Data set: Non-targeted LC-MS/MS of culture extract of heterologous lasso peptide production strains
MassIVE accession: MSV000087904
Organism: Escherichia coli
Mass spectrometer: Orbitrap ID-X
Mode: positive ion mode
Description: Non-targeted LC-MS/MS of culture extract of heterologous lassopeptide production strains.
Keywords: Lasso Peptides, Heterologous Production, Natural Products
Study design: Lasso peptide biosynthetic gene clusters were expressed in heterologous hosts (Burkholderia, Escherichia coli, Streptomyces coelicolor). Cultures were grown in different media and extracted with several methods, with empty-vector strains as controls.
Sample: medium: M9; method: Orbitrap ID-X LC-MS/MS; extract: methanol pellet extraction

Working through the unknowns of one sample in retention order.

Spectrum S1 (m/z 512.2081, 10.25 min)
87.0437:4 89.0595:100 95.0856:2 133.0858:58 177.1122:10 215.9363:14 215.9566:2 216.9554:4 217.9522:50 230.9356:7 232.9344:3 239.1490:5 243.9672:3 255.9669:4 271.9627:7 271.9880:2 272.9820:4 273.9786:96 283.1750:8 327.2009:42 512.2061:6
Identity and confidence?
Small ions: 133.0858 C6H13O3+, 89.0595 C4H9O2+. Commonly read as 133.0858 (polyethylene glycol unit), 89.0595 (polyethylene glycol unit), though other structures fit.

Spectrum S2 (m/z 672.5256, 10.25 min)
87.0439:10[C4H7O2+] 89.0595:100[C4H9O2+] 105.0697:40[C8H9+] 121.0647:9[C8H9O+] 131.0704:2 131.0858:3 133.0859:64[C6H13O3+] 147.0806:4[C10H11O+] 165.0906:3 175.0968:3 177.1124:12[C8H17O4+] 197.1905:3 225.1280:11[C16H17O+] 269.1549:5 283.1771:3 373.2173:3 459.2815:21 551.3213:4 672.5331:2[precursor]
What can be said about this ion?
Likely formula C34H70O11 ([M+NH4]+, ion C34H74NO11+).
Candidates for C34H70O11 [M+NH4]+, with the chance of each: CCCCCCCCCCCCCCOCCOCCOCCOCCOCCOCCOCCOCCOCCOCCO, p=0.28; CCCCCCCCCCCCC(C)OCCOCCOCCOCCOCCOCCOCCOCCOCCOCCO (in silico), p=0.05; something else, p=0.67

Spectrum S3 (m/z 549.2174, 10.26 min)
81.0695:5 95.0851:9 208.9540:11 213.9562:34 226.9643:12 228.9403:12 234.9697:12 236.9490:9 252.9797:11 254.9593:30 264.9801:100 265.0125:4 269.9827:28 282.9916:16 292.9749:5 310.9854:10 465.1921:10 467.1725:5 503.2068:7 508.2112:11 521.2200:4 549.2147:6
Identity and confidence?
Small ions: 95.0851 C7H11+, 81.0695 C6H9+.

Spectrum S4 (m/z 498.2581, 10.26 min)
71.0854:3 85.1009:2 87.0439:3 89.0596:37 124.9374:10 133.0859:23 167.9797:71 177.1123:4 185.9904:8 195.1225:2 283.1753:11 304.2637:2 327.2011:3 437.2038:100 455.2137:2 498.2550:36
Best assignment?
Small ions: 133.0859 C6H13O3+, 89.0596 C4H9O2+. Commonly read as 133.0859 (polyethylene glycol unit), 89.0596 (polyethylene glycol unit), though other structures fit. Ranked ion formulas (unconfirmed): C25H37N3NaO6+ (94% of fragment height).

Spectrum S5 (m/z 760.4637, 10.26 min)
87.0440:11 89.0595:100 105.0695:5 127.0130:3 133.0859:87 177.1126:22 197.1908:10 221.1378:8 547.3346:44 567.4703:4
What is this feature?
Small ions: 133.0859 C6H13O3+, 89.0595 C4H9O2+, 87.0440 C4H7O2+. Commonly read as 133.0859 (polyethylene glycol unit), 89.0595 (polyethylene glycol unit), though other structures fit.

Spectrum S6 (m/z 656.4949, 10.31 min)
81.0698:24[C6H9+] 87.0439:5[C4H7O2+] 89.0598:14[C4H9O2+] 97.0646:13[C6H9O+] 99.0804:58[C6H11O+] 101.0960:9[C6H13O+] 115.0754:67[C6H11O2+] 117.0912:17[C6H13O2+] 120.9660:12 133.0860:10[C6H13O3+] 157.1225:100[C9H17O2+] 164.0085:9 175.1330:5[C9H19O3+] 215.1649:5[C12H23O3+] 233.1748:6[C12H25O4+] 515.4044:7
Identity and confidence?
Likely formula C33H66O11 ([M+NH4]+, ion C33H70NO11+). Likely class: Organooxygen compounds.
Candidates for C33H66O11 [M+NH4]+, with the chance of each: C=CCOCC(C)OCC(C)OCC(C)OCC(C)OCC(C)OCC(C)OCC(C)OCC(C)OCC(C)OCC(C)O (in silico), p=0.15; C=CCOC(C)COC(C)COC(C)COC(C)COC(C)COC(C)COC(C)COC(C)COC(C)COC(C)CO (in silico), p=0.05; something else, p=0.80

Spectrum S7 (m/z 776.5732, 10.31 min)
87.0440:15[C4H7O2+] 89.0596:100[C4H9O2+] 98.8855:3 99.0232:2 131.0704:5[C6H11O3+] 133.0860:85[C6H13O3+] 177.1125:16[C8H17O4+] 198.8488:4 221.1391:6[C10H21O5+] 223.8502:5 309.7506:5 348.8179:5 371.2303:5 388.2562:5 395.3979:5 533.8574:6 586.3459:6 591.3625:20 603.5461:6 776.5641:10[precursor]
Which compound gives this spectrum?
Ion formula probably C38H82NO14+.
Candidates for C38H78O14 [M+NH4]+, with the chance of each: CCCCCCCCCCCCOCCOCCOCCOCCOCCOCCOCCOCCOCCOCCOCCOCCOCCO, p=0.42; something else, p=0.58

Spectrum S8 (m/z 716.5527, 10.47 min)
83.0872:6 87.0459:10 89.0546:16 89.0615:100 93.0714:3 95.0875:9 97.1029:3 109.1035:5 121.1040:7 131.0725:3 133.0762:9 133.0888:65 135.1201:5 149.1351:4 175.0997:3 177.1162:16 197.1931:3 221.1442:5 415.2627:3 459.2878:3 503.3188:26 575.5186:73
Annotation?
Ion formula probably C36H78NO12+.

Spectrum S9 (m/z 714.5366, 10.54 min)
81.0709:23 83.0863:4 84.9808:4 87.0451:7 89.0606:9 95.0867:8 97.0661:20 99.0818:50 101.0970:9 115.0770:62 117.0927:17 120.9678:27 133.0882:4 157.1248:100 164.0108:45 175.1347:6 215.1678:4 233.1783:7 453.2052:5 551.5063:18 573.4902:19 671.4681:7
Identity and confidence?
Ion formula probably C36H76NO12+. This ion alone may not settle the call. Some main peaks are unassigned, so the spectrum may be mixed.

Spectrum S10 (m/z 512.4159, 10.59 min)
71.0854:10[C5H11+] 73.0647:2 85.1011:7[C6H13+] 87.0440:5[C4H7O2+] 89.0596:100[C4H9O2+] 97.1011:2 117.0910:3 133.0859:65[C6H13O3+] 177.1122:13[C8H17O4+] 221.1384:4 239.1490:4[C10H23O6+] 283.1757:5[C12H27O7+] 327.2014:34[C14H31O8+ (C12H27N lost)] 495.3883:5[C26H55O8+ (NH3 lost)]
Identity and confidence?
[M+NH4]+ of C26H54O8; a weak lead is Dodecylheptaglycol, CCCCCCCCCCCCOCCOCCOCCOCCOCCOCCOCCO or something close to it.
Candidates for C26H54O8 [M+NH4]+, with the chance of each: Dodecylheptaglycol, CCCCCCCCCCCCOCCOCCOCCOCCOCCOCCOCCO, p=0.55; something else, p=0.45

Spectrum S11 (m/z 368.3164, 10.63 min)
67.0541:6[C5H7+] 69.0698:3 70.0650:13[C4H8N+] 81.0697:10[C6H9+] 83.0856:3 88.0756:53[C4H10NO+] 93.0700:2 95.0855:8[C7H11+] 106.0862:100[C4H12NO2+] 107.0859:3 149.1321:2 212.1646:3 218.1041:2 294.9593:2 368.3172:3[precursor]
What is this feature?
A weak lead: FA 18:2 amide of diethanolamine, C22H41NO3, [M+H]+.

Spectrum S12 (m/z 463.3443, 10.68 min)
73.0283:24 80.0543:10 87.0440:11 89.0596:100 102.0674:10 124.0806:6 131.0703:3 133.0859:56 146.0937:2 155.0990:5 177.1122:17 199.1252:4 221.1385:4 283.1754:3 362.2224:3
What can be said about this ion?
Small ions: 133.0859 C6H13O3+, 89.0596 C4H9O2+, 87.0440 C4H7O2+, 73.0283 C3H5O2+. Commonly read as 133.0859 (polyethylene glycol unit), 89.0596 (polyethylene glycol unit), though other structures fit.

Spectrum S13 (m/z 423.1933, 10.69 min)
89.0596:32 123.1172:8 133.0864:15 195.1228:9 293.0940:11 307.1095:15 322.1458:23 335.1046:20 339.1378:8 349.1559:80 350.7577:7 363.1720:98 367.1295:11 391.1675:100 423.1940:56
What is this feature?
Neutral losses: C4H8 to 367.1295, C2H4O2 to 363.1720. Small ions: 133.0864 C6H13O3+, 123.1172 C9H15+, 89.0596 C4H9O2+. Commonly read as 89.0596 (polyethylene glycol unit), though other structures fit.

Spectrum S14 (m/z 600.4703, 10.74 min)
87.0440:7[C4H7O2+] 89.0596:100[C4H9O2+] 131.0704:2 133.0860:63[C6H13O3+] 177.1124:14[C8H17O4+] 221.1388:4 283.1759:2 327.2021:3 371.2284:3 415.2545:36[C18H39O10+ (C12H27N lost)] 600.4683:2[precursor]
What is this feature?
[M+NH4]+ of C30H62O10; probably Polidocanol, CCCCCCCCCCCCOCCOCCOCCOCCOCCOCCOCCOCCOCCO or a near isomer.
Candidates for C30H62O10 [M+NH4]+, with the chance of each: Polidocanol, CCCCCCCCCCCCOCCOCCOCCOCCOCCOCCOCCOCCOCCO, p=0.86; something else, p=0.14

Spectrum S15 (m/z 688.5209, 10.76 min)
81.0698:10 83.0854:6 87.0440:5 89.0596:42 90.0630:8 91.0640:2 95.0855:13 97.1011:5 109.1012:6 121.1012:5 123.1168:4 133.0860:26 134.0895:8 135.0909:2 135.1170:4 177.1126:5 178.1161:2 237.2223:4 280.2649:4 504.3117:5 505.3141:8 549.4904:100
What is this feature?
Ion formula probably C34H74NO12+. This scan alone may not settle the call.
